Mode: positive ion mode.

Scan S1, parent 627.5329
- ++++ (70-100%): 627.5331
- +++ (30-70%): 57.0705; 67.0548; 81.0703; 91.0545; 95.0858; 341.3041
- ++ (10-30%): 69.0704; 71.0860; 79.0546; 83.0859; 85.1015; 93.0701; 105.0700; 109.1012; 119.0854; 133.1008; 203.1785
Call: Tentative composition C41H71O4+. Confidence 0.51. Retention time: 11.3 min.
Fragment ions: m/z 57.0705 C4H9+; m/z 67.0548 C5H7+; m/z 69.0704 C5H9+; m/z 71.0860 C5H11+; m/z 79.0546 C6H7+; m/z 81.0703 C6H9+; m/z 83.0859 C6H11+; m/z 85.1015 C6H13+; m/z 91.0545 C7H7+; m/z 93.0701 C7H9+; m/z 95.0858 C7H11+; m/z 105.0700 C8H9+; m/z 109.1012 C8H13+; m/z 119.0854 C9H11+; m/z 133.1008 C10H13+; m/z 341.3041 C21H41O3+; m/z 627.5331 precursor

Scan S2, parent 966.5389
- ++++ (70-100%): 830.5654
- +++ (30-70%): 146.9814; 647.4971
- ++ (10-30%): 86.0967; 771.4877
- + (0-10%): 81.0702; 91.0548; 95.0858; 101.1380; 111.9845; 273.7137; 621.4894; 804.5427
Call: By mass alone: 91.0548 C7H7+, 86.0967 C5H12N+. Commonly read as 86.0967 (leucine or isoleucine immonium), though other structures fit. Retention time: 10.2 min.

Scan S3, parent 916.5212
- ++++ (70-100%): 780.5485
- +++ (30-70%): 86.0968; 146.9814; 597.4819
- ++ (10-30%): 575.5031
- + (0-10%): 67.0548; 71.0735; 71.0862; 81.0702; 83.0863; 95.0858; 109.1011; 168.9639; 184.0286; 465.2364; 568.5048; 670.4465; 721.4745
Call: By mass alone: 95.0858 C7H11+, 86.0968 C5H12N+, 81.0702 C6H9+, 67.0548 C5H7+. Commonly read as 86.0968 (leucine or isoleucine immonium), though other structures fit. Retention time: 10.6 min.

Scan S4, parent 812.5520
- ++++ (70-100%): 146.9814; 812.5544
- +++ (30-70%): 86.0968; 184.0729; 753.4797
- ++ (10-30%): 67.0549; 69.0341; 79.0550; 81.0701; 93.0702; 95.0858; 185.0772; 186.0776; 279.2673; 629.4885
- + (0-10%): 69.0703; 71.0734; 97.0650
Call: Likely the lipid PC O-38:7 (C46H80NO7P, [M+Na]+). Confidence 0.86. Retention time: 10.6 min.
Fragment ions: m/z 67.0549 C5H7+; m/z 69.0341 C4H5O+; m/z 69.0703 C5H9+; m/z 79.0550 C6H7+; m/z 81.0701 C6H9+; m/z 86.0968 C5H12N+; m/z 93.0702 C7H9+; m/z 95.0858 C7H11+; m/z 97.0650 C6H9O+; m/z 146.9814 C2H5NaO4P+; m/z 812.5544 precursor

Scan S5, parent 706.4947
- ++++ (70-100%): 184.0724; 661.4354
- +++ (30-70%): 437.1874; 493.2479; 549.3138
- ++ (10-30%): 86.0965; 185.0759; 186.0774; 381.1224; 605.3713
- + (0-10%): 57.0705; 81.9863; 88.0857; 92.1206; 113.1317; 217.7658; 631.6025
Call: By mass alone: 86.0965 C5H12N+, 57.0705 C4H9+. Retention time: 10.0 min.

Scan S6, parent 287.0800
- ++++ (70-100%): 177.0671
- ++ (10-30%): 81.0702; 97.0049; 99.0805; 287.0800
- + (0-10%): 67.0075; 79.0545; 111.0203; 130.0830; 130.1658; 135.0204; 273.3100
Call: [M+H]+ of C9H20O6P2; a weak lead is CCC1(COP(C)(=O)OC)COP(C)(=O)OC1 or something close to it. Class: Organooxygen compounds. Confidence 0.53. Retention time: 10.1 min.
Chance of each structure for C9H20O6P2 [M+H]+: CCC1(COP(C)(=O)OC)COP(C)(=O)OC1 (48%); not listed (52%)
Fragment ions: m/z 81.0702 C6H9+; m/z 97.0049 CH6O3P+; m/z 99.0805 C6H11O+; m/z 177.0671 C7H14O3P+; m/z 287.0800 precursor

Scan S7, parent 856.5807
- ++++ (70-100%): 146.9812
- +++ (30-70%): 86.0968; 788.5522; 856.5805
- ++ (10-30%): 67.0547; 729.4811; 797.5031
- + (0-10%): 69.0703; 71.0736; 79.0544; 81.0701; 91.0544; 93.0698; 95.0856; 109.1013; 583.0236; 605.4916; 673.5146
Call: A weak lead: PC 40:6, C48H84NO8P, [M+Na]+. Confidence 0.59. Retention time: 11.2 min.
Fragment ions: m/z 67.0547 C5H7+; m/z 69.0703 C5H9+; m/z 79.0544 C6H7+; m/z 81.0701 C6H9+; m/z 86.0968 C5H12N+; m/z 91.0544 C7H7+; m/z 93.0698 C7H9+; m/z 95.0856 C7H11+; m/z 109.1013 C8H13+; m/z 146.9812 C2H5NaO4P+; m/z 729.4811 C41H71NaO7P+; m/z 856.5805 precursor

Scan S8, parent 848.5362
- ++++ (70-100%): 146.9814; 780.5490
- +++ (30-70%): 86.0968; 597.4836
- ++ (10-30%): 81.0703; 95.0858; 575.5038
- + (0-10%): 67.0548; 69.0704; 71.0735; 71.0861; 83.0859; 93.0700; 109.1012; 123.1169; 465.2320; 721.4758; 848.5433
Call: By mass alone: 95.0858 C7H11+, 86.0968 C5H12N+, 81.0703 C6H9+, 67.0548 C5H7+. Retention time: 11.0 min.

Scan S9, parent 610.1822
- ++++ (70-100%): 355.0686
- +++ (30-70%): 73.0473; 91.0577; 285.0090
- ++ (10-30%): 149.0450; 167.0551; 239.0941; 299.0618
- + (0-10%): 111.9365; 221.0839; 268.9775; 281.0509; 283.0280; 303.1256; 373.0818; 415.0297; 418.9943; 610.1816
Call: Reads as siloxane background ion. Confidence 0.95. Retention time: 11.1 min.

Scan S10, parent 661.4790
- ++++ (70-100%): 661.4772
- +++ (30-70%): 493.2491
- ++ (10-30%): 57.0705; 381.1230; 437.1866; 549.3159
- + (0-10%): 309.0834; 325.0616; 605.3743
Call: Tentative composition C41H66NaO5+. Another ion of the same compound would help confirm this. Retention time: 10.1 min.

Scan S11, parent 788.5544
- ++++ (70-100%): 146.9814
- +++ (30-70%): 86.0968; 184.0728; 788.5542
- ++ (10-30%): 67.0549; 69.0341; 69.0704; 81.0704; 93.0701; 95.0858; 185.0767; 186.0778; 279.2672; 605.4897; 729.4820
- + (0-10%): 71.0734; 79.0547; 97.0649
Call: Likely the lipid PC O-36:5 (C44H80NO7P, [M+Na]+). Confidence 0.80. Retention time: 11.1 min.
Fragment ions: m/z 67.0549 C5H7+; m/z 69.0341 C4H5O+; m/z 69.0704 C5H9+; m/z 79.0547 C6H7+; m/z 81.0704 C6H9+; m/z 86.0968 C5H12N+; m/z 93.0701 C7H9+; m/z 95.0858 C7H11+; m/z 97.0649 C6H9O+; m/z 146.9814 C2H5NaO4P+; m/z 279.2672 C17H36NaO+; m/z 729.4820 C41H71NaO7P+ loss of C3H9N; m/z 788.5542 precursor

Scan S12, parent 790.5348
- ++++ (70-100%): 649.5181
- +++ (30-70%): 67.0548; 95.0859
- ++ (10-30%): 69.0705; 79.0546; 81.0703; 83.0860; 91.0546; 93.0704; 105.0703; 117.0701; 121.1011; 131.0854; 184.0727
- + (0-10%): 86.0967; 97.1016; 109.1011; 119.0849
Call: Composition C45H77NO8P+; not identified further. Class: Glycerophospholipids. Confidence 1.00. Retention time: 10.2 min.
Fragment ions: m/z 67.0548 C5H7+; m/z 69.0705 C5H9+; m/z 79.0546 C6H7+; m/z 81.0703 C6H9+; m/z 83.0860 C6H11+; m/z 86.0967 C5H12N+; m/z 91.0546 C7H7+; m/z 93.0704 C7H9+; m/z 95.0859 C7H11+; m/z 97.1016 C7H13+; m/z 105.0703 C8H9+; m/z 109.1011 C8H13+; m/z 117.0701 C9H9+; m/z 119.0849 C9H11+; m/z 121.1011 C9H13+; m/z 131.0854 C10H11+; m/z 184.0727 C5H15NO4P+

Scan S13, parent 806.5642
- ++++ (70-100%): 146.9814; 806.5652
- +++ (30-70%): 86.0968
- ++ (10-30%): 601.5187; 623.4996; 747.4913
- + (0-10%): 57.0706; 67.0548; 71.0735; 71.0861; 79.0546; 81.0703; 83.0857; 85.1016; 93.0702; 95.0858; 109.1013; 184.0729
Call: Tentative composition C44H82NNaO8P+. Class: Glycerophospholipids. Confidence 0.88. Retention time: 11.3 min.
Fragment ions: m/z 57.0706 C4H9+; m/z 67.0548 C5H7+; m/z 71.0861 C5H11+; m/z 79.0546 C6H7+; m/z 81.0703 C6H9+; m/z 83.0857 C6H11+; m/z 86.0968 C5H12N+; m/z 93.0702 C7H9+; m/z 95.0858 C7H11+; m/z 109.1013 C8H13+; m/z 146.9814 C2H5NaO4P+; m/z 747.4913 C41H73NaO8P+ loss of C3H9N; m/z 806.5652 precursor

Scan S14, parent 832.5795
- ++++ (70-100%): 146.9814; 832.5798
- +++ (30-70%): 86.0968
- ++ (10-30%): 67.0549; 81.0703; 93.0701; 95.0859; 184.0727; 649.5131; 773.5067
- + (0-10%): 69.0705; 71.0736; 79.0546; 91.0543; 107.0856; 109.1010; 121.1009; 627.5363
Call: Likely formula C46H84NO8P ([M+Na]+, ion C46H84NNaO8P+). Class: Glycerophospholipids. Confidence 0.83. Retention time: 11.3 min.
Fragment ions: m/z 67.0549 C5H7+; m/z 69.0705 C5H9+; m/z 79.0546 C6H7+; m/z 81.0703 C6H9+; m/z 86.0968 C5H12N+; m/z 91.0543 C7H7+; m/z 93.0701 C7H9+; m/z 95.0859 C7H11+; m/z 107.0856 C8H11+; m/z 109.1010 C8H13+; m/z 121.1009 C9H13+; m/z 146.9814 C2H5NaO4P+; m/z 627.5363 C41H71O4+; m/z 773.5067 C43H75NaO8P+ loss of C3H9N; m/z 832.5798 precursor

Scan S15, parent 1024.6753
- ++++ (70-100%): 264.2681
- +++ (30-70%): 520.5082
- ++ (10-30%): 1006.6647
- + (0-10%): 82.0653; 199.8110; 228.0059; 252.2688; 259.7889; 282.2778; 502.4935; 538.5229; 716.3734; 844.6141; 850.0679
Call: Likely formula C52H97NO18 ([M+H]+, ion C52H98NO18+). Confidence 0.99. Retention time: 10.1 min.
Chance of each structure for C52H97NO18 [M+H]+: CCCCCCCCCCCCCC=CC(O)C(COC1OC(CO)C(OC2OC(CO)C(OC3OC(CO)C(O)C(O)C3O)C(O)C2O)C(O)C1O)NC(=O)CCCCCCCCCCCCCCC (29%); iGb3Cer d18:1/16:0, CCCCCCCCCCCCCC=CC(O)C(COC1OC(CO)C(OC2OC(CO)C(O)C(OC3OC(CO)C(O)C(O)C3O)C2O)C(O)C1O)NC(=O)CCCCCCCCCCCCCCC (9%); CCCCCCCCCCCCCC=CC(O)C(COC1OC(COC2OC(COC3OC(CO)C(O)C(O)C3O)C(O)C(O)C2O)C(O)C(O)C1O)NC(=O)CCCCCCCCCCCCCCC (5%); not listed (57%)
Fragment ions: m/z 252.2688 C17H34N+; m/z 264.2681 C18H34N+; m/z 1006.6647 C52H96NO17+ loss of H2O

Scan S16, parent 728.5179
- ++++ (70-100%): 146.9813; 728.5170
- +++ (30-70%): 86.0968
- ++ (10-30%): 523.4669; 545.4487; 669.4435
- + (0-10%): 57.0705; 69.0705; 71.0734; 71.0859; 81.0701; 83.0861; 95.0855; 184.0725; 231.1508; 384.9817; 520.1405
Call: Likely formula C38H76NO8P ([M+Na]+, ion C38H76NNaO8P+). Class: Glycerophospholipids. Confidence 0.91. Retention time: 10.2 min.
Fragment ions: m/z 57.0705 C4H9+; m/z 71.0859 C5H11+; m/z 81.0701 C6H9+; m/z 83.0861 C6H11+; m/z 86.0968 C5H12N+; m/z 95.0855 C7H11+; m/z 146.9813 C2H5NaO4P+; m/z 728.5170 precursor

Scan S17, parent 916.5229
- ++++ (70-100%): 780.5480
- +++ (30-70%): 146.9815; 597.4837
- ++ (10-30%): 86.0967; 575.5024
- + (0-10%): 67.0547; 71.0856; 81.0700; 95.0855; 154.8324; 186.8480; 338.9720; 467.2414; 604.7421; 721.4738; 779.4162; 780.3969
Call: By mass alone: 95.0855 C7H11+, 86.0967 C5H12N+. Commonly read as 86.0967 (leucine or isoleucine immonium), though other structures fit. Retention time: 11.1 min.

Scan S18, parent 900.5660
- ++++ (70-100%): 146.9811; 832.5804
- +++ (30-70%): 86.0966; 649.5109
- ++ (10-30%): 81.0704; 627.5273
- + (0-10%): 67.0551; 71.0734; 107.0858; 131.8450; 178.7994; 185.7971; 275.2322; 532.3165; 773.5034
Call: By mass alone: 107.0858 C8H11+, 86.0966 C5H12N+, 81.0704 C6H9+. Commonly read as 86.0966 (leucine or isoleucine immonium), though other structures fit. Retention time: 11.0 min.

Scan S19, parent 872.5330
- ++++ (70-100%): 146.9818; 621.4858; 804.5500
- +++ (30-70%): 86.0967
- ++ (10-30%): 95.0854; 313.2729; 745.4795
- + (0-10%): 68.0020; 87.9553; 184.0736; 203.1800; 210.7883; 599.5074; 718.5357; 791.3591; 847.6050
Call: By mass alone: 95.0854 C7H11+, 86.0967 C5H12N+. Retention time: 10.6 min.

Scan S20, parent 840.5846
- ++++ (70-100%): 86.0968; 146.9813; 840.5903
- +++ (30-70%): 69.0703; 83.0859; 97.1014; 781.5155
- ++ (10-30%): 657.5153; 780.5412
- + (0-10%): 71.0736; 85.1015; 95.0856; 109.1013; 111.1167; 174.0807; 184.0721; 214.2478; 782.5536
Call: Likely the lipid PC O-40:7 (C48H84NO7P, [M+Na]+). Confidence 0.78. Retention time: 10.9 min.
Fragment ions: m/z 69.0703 C5H9+; m/z 83.0859 C6H11+; m/z 85.1015 C6H13+; m/z 86.0968 C5H12N+; m/z 95.0856 C7H11+; m/z 97.1014 C7H13+; m/z 109.1013 C8H13+; m/z 111.1167 C8H15+; m/z 146.9813 C2H5NaO4P+; m/z 780.5412 C46H78NaO6P+•; m/z 781.5155 C45H75NaO7P+ loss of C3H9N; m/z 840.5903 precursor

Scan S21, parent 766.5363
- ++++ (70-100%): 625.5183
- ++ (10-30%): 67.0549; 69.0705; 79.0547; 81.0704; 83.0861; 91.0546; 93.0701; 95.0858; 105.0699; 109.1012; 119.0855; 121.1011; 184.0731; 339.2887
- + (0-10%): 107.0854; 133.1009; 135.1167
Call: Composition C43H77NO8P+; not identified further. Class: Glycerophospholipids. Confidence 1.00. Retention time: 10.8 min.
Fragment ions: m/z 67.0549 C5H7+; m/z 69.0705 C5H9+; m/z 79.0547 C6H7+; m/z 81.0704 C6H9+; m/z 83.0861 C6H11+; m/z 91.0546 C7H7+; m/z 93.0701 C7H9+; m/z 95.0858 C7H11+; m/z 105.0699 C8H9+; m/z 107.0854 C8H11+; m/z 109.1012 C8H13+; m/z 119.0855 C9H11+; m/z 121.1011 C9H13+; m/z 133.1009 C10H13+; m/z 135.1167 C10H15+; m/z 184.0731 C5H15NO4P+; m/z 339.2887 C21H39O3+

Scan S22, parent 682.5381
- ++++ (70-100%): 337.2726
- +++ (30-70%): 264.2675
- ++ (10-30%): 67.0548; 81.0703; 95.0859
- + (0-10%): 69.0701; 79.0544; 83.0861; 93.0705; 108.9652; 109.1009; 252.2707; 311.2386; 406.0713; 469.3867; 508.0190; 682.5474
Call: Likely formula C43H68O5 ([M+NH4]+, ion C43H72NO5+). Class: Glycerolipids. A better scan would help confirm this. Confidence 0.89. Retention time: 10.9 min.
Fragment ions: m/z 67.0548 C5H7+; m/z 69.0701 C5H9+; m/z 79.0544 C6H7+; m/z 81.0703 C6H9+; m/z 83.0861 C6H11+; m/z 93.0705 C7H9+; m/z 95.0859 C7H11+; m/z 109.1009 C8H13+; m/z 311.2386 C22H31O+; m/z 337.2726 C21H37O3+; m/z 682.5474 precursor

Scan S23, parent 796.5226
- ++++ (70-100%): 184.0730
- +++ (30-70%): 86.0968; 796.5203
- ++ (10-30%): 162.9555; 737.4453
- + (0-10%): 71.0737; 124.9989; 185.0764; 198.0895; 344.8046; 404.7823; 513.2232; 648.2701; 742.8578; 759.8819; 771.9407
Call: Likely the lipid PC 34:2 (C42H80NO8P, [M+K]+). Another ion of the same compound would help confirm this. Confidence 0.75. Retention time: 10.6 min.
Fragment ions: m/z 86.0968 C5H12N+; m/z 162.9555 C2H5KO4P+; m/z 796.5203 precursor

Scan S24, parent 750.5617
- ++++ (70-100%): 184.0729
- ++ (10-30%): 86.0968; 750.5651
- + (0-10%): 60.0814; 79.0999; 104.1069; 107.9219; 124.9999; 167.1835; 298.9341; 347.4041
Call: Composition C40H81NO9P+; not identified further. Class: Glycerophospholipids. Confidence 1.00. Retention time: 10.2 min.
Fragment ions: m/z 86.0968 C5H12N+; m/z 124.9999 C2H6O4P+; m/z 184.0729 C5H15NO4P+; m/z 750.5651 precursor

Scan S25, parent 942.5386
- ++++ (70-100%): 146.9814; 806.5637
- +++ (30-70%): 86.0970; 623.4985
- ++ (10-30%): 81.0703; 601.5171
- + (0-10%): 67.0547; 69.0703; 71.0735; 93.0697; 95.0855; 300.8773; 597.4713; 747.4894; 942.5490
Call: By mass alone: 95.0855 C7H11+, 86.0970 C5H12N+, 81.0703 C6H9+. Commonly read as 86.0970 (leucine or isoleucine immonium), though other structures fit. Retention time: 10.6 min.

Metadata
Organism or sample type: Homo sapiens
Mass spectrometer: Q-Exactive HF
Run details: treatment: after mindfulness training; time: after training
Dataset: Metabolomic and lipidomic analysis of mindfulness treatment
